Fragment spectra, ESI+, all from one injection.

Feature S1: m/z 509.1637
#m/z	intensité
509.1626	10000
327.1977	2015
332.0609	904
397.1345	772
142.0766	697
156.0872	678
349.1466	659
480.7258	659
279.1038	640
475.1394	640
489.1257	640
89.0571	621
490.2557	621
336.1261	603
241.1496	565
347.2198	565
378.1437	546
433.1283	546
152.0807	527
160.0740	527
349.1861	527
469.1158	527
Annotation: Low-mass fragments fit 152.0807 C7H10N3O+. No confident formula. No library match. It comes off at 2.2 min.

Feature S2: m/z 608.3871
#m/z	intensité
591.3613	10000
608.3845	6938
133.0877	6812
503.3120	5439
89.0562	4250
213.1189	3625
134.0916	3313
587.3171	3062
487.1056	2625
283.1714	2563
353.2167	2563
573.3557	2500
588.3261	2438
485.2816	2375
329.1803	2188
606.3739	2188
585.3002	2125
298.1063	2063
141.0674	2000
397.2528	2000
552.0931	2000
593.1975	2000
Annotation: Losses from the precursor: NH3 to 591.3613. No confident formula. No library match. It comes off at 2.8 min.

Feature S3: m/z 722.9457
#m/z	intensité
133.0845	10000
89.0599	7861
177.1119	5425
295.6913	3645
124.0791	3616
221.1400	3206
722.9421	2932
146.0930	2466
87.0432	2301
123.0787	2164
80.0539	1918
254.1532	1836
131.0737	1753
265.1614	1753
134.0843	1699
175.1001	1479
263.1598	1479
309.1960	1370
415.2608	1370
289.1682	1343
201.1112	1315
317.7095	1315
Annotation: Low-mass fragments fit 89.0599 C4H9O2+, 87.0432 C4H7O2+. Often a marker: 89.0599 (polyethylene glycol unit); isomers are possible. No confident formula. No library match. It comes off at 3.7 min.

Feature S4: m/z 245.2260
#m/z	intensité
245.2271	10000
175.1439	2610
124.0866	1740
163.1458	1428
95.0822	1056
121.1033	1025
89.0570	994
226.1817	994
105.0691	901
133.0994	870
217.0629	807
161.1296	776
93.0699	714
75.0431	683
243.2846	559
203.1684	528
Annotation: Ion formula C18H29+; adduct and structure open. It comes off at 7.3 min.

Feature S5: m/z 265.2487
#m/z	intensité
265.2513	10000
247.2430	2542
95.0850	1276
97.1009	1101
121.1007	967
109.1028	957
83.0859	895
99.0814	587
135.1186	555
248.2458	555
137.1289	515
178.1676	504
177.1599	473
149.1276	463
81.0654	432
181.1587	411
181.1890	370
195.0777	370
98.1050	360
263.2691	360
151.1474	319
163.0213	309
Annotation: Low-mass fragments fit 149.1276 C6H17N2O2+. No confident formula. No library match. It comes off at 7.8 min.

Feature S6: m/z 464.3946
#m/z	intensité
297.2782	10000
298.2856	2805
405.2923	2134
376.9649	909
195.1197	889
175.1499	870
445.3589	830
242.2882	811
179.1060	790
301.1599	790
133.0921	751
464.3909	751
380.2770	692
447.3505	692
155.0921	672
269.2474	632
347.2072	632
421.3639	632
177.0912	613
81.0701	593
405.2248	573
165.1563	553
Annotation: Low-mass fragments fit 155.0921 C6H11N4O+, 81.0701 C6H9+. No confident formula. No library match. It comes off at 7.9 min.

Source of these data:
Sample origin: Homo sapiens
Acquired on: maXis impact HD
Preparation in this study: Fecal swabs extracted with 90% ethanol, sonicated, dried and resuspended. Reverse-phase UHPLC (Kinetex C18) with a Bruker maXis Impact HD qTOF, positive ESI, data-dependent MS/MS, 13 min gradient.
Material: stool (fecal swab)
Method: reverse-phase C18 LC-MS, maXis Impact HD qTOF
Extract: 90% ethanol-water
Dataset: American Gut Phase 1 - Metabolomics
Repository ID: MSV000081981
